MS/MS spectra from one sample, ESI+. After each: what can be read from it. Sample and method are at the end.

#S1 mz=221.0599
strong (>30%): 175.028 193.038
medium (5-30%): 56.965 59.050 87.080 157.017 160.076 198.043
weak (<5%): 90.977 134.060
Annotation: By mass alone: 87.080 C5H11O+, 59.050 C3H7O+. It comes off at 198 s.

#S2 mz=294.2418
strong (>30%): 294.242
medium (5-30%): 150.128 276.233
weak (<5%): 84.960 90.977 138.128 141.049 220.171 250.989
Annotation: Likely formula C18H31NO2 ([M+H]+, ion C18H32NO2+). (p = 0.71). It comes off at 403 s.
Peaks: 138.128 = C9H16N+ loss of C9H16O2; 150.128 = C10H16N+ loss of C8H16O2; 276.233 = C18H30NO+ loss of H2O; 294.242 = C18H32NO2+ (precursor)
Chance of each structure for C18H31NO2 [M+H]+: CC(=CCC(C)C=C1CN2CCCC2C(C)(O)C1)C(C)O: 0.21; 17-cyanoheptadec-9-enoic acid, N#CCCCCCCCC=CCCCCCCCC(=O)O: 0.03; not listed: 0.76

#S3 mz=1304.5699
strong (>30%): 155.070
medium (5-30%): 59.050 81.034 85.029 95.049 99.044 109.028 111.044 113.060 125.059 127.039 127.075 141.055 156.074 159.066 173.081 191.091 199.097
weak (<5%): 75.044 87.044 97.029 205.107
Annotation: By mass alone: 155.070 C8H11O3+, 141.055 C7H9O3+, 127.075 C7H11O2+, 113.060 C6H9O2+, 111.044 C6H7O2+, 109.028 C6H5O2+, 99.044 C5H7O2+, 95.049 C6H7O+, 85.029 C4H5O2+, 81.034 C5H5O+, 59.050 C3H7O+. It comes off at 307 s.

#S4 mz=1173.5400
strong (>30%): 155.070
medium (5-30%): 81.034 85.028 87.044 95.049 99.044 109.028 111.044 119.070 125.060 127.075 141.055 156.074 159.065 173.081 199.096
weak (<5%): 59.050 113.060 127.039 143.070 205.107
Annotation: By mass alone: 159.065 C7H11O4+, 155.070 C8H11O3+, 141.055 C7H9O3+, 127.075 C7H11O2+, 125.060 C7H9O2+, 119.070 C5H11O3+, 111.044 C6H7O2+, 109.028 C6H5O2+, 99.044 C5H7O2+, 95.049 C6H7O+, 87.044 C4H7O2+, 85.028 C4H5O2+, 81.034 C5H5O+. It comes off at 311 s.

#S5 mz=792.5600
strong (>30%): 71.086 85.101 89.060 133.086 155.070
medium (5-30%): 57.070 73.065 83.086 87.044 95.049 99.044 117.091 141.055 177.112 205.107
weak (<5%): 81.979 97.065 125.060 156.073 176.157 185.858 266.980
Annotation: By mass alone: 155.070 C8H11O3+, 141.055 C7H9O3+, 133.086 C6H13O3+, 117.091 C6H13O2+, 99.044 C5H7O2+, 95.049 C6H7O+, 89.060 C4H9O2+, 87.044 C4H7O2+, 85.101 C6H13+, 83.086 C6H11+, 73.065 C4H9O+, 71.086 C5H11+, 57.070 C4H9+. Often a marker: 133.086 (polyethylene glycol unit), 89.060 (polyethylene glycol unit); isomers are possible. It comes off at 354 s.

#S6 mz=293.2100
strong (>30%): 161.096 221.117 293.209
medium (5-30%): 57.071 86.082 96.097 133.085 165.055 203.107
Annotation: Ranked ion formulas (unconfirmed): C18H29O3+, score 0.27. By mass alone: 57.071 C4H9+. It comes off at 376 s.

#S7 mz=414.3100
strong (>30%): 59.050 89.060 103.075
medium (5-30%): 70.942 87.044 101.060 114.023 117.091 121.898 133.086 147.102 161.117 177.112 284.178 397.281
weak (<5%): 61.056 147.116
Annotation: By mass alone: 161.117 C8H17O3+, 147.102 C7H15O3+, 133.086 C6H13O3+, 117.091 C6H13O2+, 103.075 C5H11O2+, 101.060 C5H9O2+, 89.060 C4H9O2+, 87.044 C4H7O2+, 59.050 C3H7O+. Often a marker: 89.060 (polyethylene glycol unit); isomers are possible. It comes off at 214 s.

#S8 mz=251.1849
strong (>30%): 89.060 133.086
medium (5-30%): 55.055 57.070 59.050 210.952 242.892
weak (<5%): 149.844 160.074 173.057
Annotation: [M+H]+ of C12H26O5, probably Tetraethyleneglycol monobutyl ether, CCCCOCCOCCOCCOCCO. Class: Organooxygen compounds. (p = 0.79). It comes off at 203 s.
Peaks: 55.055 = C4H7+ loss of C8H20O5; 57.070 = C4H9+ loss of C8H18O5; 59.050 = C3H7O+ loss of C9H20O4; 89.060 = C4H9O2+ loss of C8H18O3; 133.086 = C6H13O3+ loss of C6H14O2
Chance of each structure for C12H26O5 [M+H]+: Tetraethyleneglycol monobutyl ether, CCCCOCCOCCOCCOCCO: 0.79; not listed: 0.21

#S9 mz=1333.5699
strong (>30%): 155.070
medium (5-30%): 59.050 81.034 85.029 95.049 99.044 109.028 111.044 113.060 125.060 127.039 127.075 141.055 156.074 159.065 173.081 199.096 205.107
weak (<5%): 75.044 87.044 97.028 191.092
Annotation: By mass alone: 155.070 C8H11O3+, 141.055 C7H9O3+, 127.075 C7H11O2+, 127.039 C6H7O3+, 125.060 C7H9O2+, 113.060 C6H9O2+, 111.044 C6H7O2+, 109.028 C6H5O2+, 99.044 C5H7O2+, 95.049 C6H7O+, 85.029 C4H5O2+, 81.034 C5H5O+, 59.050 C3H7O+. It comes off at 299 s.

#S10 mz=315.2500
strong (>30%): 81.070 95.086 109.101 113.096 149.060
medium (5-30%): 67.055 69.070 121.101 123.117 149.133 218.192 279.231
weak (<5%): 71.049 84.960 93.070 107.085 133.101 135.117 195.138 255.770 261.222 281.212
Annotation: By mass alone: 113.096 C7H13O+, 109.101 C8H13+, 95.086 C7H11+, 81.070 C6H9+, 69.070 C5H9+, 67.055 C5H7+. It comes off at 302 s.

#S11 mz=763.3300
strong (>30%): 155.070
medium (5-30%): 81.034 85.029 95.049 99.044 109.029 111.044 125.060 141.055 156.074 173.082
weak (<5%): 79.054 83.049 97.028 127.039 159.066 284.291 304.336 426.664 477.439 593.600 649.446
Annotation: By mass alone: 155.070 C8H11O3+, 141.055 C7H9O3+, 125.060 C7H9O2+, 111.044 C6H7O2+, 109.029 C6H5O2+, 99.044 C5H7O2+, 95.049 C6H7O+, 85.029 C4H5O2+, 81.034 C5H5O+. It comes off at 288 s.

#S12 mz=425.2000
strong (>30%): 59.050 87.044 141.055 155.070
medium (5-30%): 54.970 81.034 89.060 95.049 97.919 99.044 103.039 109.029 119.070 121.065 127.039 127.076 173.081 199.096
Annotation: Best ion formula, uncertain: C18H33O11+. (p = 0.71). It comes off at 269 s.
Peaks: 59.050 = C3H7O+; 81.034 = C5H5O+; 87.044 = C4H7O2+; 89.060 = C4H9O2+; 95.049 = C6H7O+; 99.044 = C5H7O2+; 103.039 = C4H7O3+; 109.029 = C6H5O2+; 119.070 = C5H11O3+; 121.065 = C8H9O+; 127.039 = C6H7O3+; 127.076 = C7H11O2+; 141.055 = C7H9O3+; 155.070 = C8H11O3+; 173.081 = C8H13O4+; 199.096 = C10H15O4+

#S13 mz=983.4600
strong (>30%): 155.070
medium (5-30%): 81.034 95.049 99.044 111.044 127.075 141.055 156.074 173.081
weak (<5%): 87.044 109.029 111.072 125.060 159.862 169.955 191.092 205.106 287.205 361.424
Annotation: By mass alone: 155.070 C8H11O3+, 141.055 C7H9O3+, 127.075 C7H11O2+, 111.044 C6H7O2+, 99.044 C5H7O2+, 95.049 C6H7O+, 81.034 C5H5O+. It comes off at 341 s.

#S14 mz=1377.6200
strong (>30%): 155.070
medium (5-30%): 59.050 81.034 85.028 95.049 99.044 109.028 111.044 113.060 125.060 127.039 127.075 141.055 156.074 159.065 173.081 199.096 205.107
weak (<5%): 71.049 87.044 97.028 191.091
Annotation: By mass alone: 155.070 C8H11O3+, 141.055 C7H9O3+, 127.075 C7H11O2+, 127.039 C6H7O3+, 125.060 C7H9O2+, 113.060 C6H9O2+, 111.044 C6H7O2+, 109.028 C6H5O2+, 99.044 C5H7O2+, 95.049 C6H7O+, 85.028 C4H5O2+, 81.034 C5H5O+, 59.050 C3H7O+. It comes off at 310 s.

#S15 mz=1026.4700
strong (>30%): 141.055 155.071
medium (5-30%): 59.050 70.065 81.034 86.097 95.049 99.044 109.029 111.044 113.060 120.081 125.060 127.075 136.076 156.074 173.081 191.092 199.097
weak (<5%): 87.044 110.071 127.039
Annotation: By mass alone: 155.071 C8H11O3+, 141.055 C7H9O3+, 136.076 C8H10NO+, 127.075 C7H11O2+, 125.060 C7H9O2+, 120.081 C8H10N+, 113.060 C6H9O2+, 111.044 C6H7O2+, 109.029 C6H5O2+, 99.044 C5H7O2+, 95.049 C6H7O+, 86.097 C5H12N+, 81.034 C5H5O+, 70.065 C4H8N+, 59.050 C3H7O+. It comes off at 313 s.

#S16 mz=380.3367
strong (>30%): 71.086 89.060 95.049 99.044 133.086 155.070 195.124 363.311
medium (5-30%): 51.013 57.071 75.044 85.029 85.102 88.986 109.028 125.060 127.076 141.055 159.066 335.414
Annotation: Best ion formula, uncertain: C20H46NO5+. Class: Organooxygen compounds. (p = 0.79). It comes off at 399 s.
Peaks: 57.071 = C4H9+; 71.086 = C5H11+; 75.044 = C3H7O2+; 85.029 = C4H5O2+; 85.102 = C6H13+; 95.049 = C6H7O+; 99.044 = C5H7O2+; 125.060 = C7H9O2+; 127.076 = C7H11O2+; 363.311 = C20H43O5+ loss of NH3

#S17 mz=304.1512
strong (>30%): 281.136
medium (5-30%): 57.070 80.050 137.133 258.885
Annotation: By mass alone: 137.133 C10H17+, 80.050 C5H6N+, 57.070 C4H9+. It comes off at 456 s.

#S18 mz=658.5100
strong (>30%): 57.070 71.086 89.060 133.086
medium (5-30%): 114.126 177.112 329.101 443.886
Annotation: Tentatively C13-Alcohol-10-ethoxylate, CCCCCCCCCCCCCOCCOCCOCCOCCOCCOCCOCCOCCOCCOCCO or a related isomer (C33H68O11, [M+NH4]+). Class: Organooxygen compounds. (p = 0.52). It comes off at 405 s.
Peaks: 57.070 = C4H9+; 71.086 = C5H11+; 89.060 = C4H9O2+; 133.086 = C6H13O3+; 177.112 = C8H17O4+
Chance of each structure for C33H68O11 [M+NH4]+: C13-Alcohol-10-ethoxylate, CCCCCCCCCCCCCOCCOCCOCCOCCOCCOCCOCCOCCOCCOCCO: 0.38; CC(C)CCCCCCCCCCOCCOCCOCCOCCOCCOCCOCCOCCOCCOCCO: 0.04; not listed: 0.58

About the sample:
Sample origin: Homo sapiens
Instrument: Q Exactive
Preparation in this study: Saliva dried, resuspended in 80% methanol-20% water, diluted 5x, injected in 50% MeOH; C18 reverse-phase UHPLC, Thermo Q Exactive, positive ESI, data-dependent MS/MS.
Run details: time: 10:00 h; material: saliva; extract: 80% methanol
Title: SEED - Saliva Dataset
Repository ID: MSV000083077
